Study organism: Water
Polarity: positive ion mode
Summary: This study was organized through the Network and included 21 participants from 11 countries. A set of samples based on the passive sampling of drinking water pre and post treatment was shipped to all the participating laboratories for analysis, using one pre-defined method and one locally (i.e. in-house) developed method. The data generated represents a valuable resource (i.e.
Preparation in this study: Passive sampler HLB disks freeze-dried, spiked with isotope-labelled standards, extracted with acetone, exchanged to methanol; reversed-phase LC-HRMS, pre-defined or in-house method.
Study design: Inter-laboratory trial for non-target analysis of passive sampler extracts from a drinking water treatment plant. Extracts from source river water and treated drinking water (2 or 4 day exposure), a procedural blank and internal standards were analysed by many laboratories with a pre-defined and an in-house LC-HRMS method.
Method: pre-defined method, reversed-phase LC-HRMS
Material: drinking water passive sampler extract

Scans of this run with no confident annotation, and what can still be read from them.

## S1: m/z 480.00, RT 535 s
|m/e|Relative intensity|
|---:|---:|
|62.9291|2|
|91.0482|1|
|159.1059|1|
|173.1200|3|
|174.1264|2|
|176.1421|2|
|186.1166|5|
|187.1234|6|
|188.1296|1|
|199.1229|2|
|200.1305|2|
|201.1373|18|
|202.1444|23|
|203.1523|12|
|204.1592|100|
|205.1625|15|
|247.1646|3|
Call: Reads as inorganic or metal-containing ion. This scan alone may not settle the call.

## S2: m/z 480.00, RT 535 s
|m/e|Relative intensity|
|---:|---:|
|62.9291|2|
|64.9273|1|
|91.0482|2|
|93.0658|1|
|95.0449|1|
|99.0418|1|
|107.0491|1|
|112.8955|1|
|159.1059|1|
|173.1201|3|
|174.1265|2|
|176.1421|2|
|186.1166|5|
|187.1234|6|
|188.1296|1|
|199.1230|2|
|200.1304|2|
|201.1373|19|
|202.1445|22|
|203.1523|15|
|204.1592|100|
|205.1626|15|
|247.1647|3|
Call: Reads as inorganic or metal-containing ion. This scan alone may not settle the call.

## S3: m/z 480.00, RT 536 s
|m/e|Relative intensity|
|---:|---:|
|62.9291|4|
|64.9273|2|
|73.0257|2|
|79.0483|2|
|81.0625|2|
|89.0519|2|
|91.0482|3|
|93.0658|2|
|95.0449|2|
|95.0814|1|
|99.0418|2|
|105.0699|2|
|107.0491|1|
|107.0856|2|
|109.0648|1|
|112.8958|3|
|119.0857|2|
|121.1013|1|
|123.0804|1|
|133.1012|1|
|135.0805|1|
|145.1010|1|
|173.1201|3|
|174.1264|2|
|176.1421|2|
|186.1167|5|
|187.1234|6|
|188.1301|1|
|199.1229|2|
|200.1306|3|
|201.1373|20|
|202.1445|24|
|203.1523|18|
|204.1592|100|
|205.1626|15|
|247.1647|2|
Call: Reads as inorganic or metal-containing ion. This scan alone may not settle the call.
